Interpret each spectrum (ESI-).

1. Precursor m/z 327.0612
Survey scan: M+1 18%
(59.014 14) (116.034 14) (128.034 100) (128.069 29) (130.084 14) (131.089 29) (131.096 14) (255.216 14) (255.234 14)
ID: Low-mass fragments fit 116.034 C4H6NO3-, 59.014 C2H3O2-. No confident formula. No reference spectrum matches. Retention 4.8 min.

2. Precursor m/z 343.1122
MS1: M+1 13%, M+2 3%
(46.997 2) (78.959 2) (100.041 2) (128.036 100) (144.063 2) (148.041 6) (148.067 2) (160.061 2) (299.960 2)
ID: Tentative formulas, best first: C18H19N2O3S- (82% of fragment height). If right, neutral C18H20N2O3S, [M-H]-. If C18H19N2O3S-: assigned ions: 148.041 C8H6NO2-, 128.036 C5H6NO3-. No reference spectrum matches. Retention 4.8 min.

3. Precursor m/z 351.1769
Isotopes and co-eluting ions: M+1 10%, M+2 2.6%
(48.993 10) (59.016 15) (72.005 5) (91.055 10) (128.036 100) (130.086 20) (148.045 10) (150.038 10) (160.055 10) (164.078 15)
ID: Low-mass fragments fit 91.055 C7H7-. No confident formula. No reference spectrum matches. Retention 4.8 min.

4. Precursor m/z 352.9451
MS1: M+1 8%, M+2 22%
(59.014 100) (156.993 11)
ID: Reads as salt cluster ion (C6H12O10PK2-). Estimated probability 0.96. Retention 4.8 min.

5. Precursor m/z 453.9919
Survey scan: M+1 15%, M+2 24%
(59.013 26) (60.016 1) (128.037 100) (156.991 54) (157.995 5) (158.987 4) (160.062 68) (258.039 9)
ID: Low-mass fragments fit 59.013 C2H3O2-. Tentative formulas, best first: C8H14N3O15P2- (97% of fragment height). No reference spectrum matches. Retention 4.8 min.

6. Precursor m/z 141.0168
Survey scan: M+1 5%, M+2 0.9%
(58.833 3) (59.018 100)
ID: Reads as salt cluster ion (C4H6O4Na-). A better scan would help confirm this. Estimated probability 0.95. Retention 4.8 min.

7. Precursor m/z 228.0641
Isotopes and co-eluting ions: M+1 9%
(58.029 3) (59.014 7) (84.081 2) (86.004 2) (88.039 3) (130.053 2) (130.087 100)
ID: Losses from the precursor: H3PO4 to 130.087. Tentative formulas, best first: C6H15NO6P- (84% of fragment height). If right, neutral C6H16NO6P, [M-H]-. If C6H15NO6P-: assigned ions: 130.087 C6H12NO2-, 59.014 C2H3O2-. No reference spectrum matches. Retention 4.8 min.

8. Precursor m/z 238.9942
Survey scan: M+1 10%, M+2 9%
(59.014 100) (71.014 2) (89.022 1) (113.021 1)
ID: Reads as salt cluster ion (C4H9O8PNa-). A better scan would help confirm this. Estimated probability 0.95. Retention 4.8 min.

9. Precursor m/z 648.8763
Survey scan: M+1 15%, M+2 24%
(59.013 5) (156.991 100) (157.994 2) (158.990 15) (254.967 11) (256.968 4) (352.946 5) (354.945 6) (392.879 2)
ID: Reads as salt cluster ion (C11H13O18Na6K2-). Estimated probability 0.74. Retention 4.8 min.

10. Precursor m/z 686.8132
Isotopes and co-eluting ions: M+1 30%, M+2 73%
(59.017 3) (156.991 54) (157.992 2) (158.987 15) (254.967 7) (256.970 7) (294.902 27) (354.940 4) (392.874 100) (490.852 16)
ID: Likely inorganic or metal-containing ion. Estimated probability 0.80. Retention 4.8 min.

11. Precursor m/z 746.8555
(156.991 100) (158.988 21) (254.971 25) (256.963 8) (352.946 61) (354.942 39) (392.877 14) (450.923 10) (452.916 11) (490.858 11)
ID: Reads as salt cluster ion (C11H16O22PNa6K2-). Estimated probability 0.61. Retention 4.8 min.

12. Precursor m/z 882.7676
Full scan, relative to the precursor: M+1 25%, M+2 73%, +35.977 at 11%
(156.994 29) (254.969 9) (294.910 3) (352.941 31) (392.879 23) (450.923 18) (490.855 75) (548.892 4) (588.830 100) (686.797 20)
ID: Reads as salt cluster ion (C12H12O24ClNa10K2-). Estimated probability 0.53. Retention 4.8 min.

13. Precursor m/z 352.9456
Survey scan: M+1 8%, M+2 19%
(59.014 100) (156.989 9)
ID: Reads as salt cluster ion (C6H12O10PK2-). Estimated probability 0.96. Retention 4.8 min.

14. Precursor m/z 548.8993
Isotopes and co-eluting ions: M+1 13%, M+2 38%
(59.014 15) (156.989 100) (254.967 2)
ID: Reads as salt cluster ion (C6H8O14F6P2Na3-). Estimated probability 0.84. Retention 4.8 min.

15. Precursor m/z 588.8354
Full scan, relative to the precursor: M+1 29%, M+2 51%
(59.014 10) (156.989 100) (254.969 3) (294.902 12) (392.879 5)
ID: Reads as salt cluster ion (C8H7O14ClF3Na4K2-). Estimated probability 0.71. Retention 4.8 min.

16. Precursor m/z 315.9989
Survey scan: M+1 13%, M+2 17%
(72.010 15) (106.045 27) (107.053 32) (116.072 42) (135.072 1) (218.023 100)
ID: Losses from the precursor: H3PO4 to 218.023. Low-mass fragments fit 72.010 C2H2NO2-. No confident formula. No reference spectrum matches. Retention 4.9 min.

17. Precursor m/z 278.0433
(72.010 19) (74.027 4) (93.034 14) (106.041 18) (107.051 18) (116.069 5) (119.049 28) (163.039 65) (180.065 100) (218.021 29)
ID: Losses from the precursor: C2H4O2 to 218.021, H3PO4 to 180.065. Tentative formulas, best first: C9H13NO7P- (88% of fragment height); C10H13ClNO6- (90% of fragment height). If right, neutral C9H14NO7P, [M-H]-. If C9H13NO7P-: main product ions: 218.021 C7H9NO5P-, 180.065 C9H10NO3-, 119.049 C8H7O-, 107.051 C7H7O-, 93.034 C6H5O-, 72.010 C2H2NO2-. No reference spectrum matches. Retention 4.9 min.

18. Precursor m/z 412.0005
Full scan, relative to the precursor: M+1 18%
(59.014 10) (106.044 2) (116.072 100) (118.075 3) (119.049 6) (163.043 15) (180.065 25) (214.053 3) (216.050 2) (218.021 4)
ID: Low-mass fragments fit 116.072 C5H10NO2-, 59.014 C2H3O2-. No confident formula. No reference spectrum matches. Retention 4.9 min.

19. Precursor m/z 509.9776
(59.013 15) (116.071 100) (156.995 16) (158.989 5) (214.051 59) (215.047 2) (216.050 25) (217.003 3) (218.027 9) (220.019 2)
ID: Low-mass fragments fit 116.071 C5H10NO2-, 59.013 C2H3O2-. No confident formula. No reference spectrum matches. Retention 4.9 min.

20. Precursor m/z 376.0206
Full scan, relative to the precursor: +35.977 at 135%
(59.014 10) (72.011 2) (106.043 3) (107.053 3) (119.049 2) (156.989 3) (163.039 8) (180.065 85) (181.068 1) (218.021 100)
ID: Tentative composition C17H15BrNO4-. Much of the strong signal is not assigned to this ion. Retention 4.9 min.

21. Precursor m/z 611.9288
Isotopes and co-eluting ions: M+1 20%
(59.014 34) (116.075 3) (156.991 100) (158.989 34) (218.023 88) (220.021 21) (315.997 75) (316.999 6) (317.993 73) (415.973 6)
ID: Low-mass fragments fit 59.014 C2H3O2-. Tentative formulas, best first: C13H12NO23P2- (96% of fragment height). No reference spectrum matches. Retention 4.9 min.

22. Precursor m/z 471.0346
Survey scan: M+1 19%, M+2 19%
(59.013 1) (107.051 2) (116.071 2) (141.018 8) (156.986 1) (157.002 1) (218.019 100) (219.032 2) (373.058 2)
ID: Tentative formulas, best first: C12H17N4O12P2- (100% of fragment height). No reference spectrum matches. Retention 4.9 min.

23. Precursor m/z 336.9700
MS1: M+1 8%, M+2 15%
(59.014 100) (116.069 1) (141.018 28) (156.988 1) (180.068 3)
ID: Reads as salt cluster ion (C8H12O8NaK2-). Estimated probability 0.82. Retention 4.9 min.

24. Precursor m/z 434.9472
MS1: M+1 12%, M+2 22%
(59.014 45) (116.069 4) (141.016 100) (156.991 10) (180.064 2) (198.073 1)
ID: Reads as salt cluster ion (C8H15O12PNaK2-). Estimated probability 0.86. Retention 4.9 min.

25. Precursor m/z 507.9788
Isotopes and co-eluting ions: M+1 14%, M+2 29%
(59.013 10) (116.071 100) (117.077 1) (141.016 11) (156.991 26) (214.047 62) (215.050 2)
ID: Low-mass fragments fit 116.071 C5H10NO2-, 59.013 C2H3O2-. No confident formula. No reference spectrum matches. Retention 4.9 min.

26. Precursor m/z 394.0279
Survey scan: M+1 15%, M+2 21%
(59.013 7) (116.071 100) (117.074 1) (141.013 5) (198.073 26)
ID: Low-mass fragments fit 116.071 C5H10NO2-, 59.013 C2H3O2-. No confident formula. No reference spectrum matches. Retention 4.9 min.

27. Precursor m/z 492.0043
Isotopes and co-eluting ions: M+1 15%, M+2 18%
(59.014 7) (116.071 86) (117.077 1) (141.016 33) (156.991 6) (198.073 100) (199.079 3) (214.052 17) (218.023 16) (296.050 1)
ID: Low-mass fragments fit 116.071 C5H10NO2-, 59.014 C2H3O2-. No confident formula. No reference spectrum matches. Retention 4.9 min.

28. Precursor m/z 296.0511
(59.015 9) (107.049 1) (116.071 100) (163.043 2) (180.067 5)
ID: Low-mass fragments fit 116.071 C5H10NO2-, 59.015 C2H3O2-. Tentative formulas, best first: C11H10N3O7- (93% of fragment height). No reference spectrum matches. Retention 4.9 min.

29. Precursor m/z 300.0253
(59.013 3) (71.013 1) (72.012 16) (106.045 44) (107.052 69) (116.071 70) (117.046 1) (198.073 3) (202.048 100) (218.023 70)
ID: Losses from the precursor: H3PO4 to 202.048. No confident formula. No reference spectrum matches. Retention 4.9 min.

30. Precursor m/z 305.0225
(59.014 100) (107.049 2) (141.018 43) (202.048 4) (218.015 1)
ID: Reads as salt cluster ion (C8H12O8Na3-). A better scan would help confirm this. Estimated probability 0.94. Retention 4.9 min.

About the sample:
Organism or sample type: Homo sapiens
Mass spectrometer: ABI Sciex 6600 TripleTOF
Material: Cultured cells
Genotype: circLARP2 knockout
Strain: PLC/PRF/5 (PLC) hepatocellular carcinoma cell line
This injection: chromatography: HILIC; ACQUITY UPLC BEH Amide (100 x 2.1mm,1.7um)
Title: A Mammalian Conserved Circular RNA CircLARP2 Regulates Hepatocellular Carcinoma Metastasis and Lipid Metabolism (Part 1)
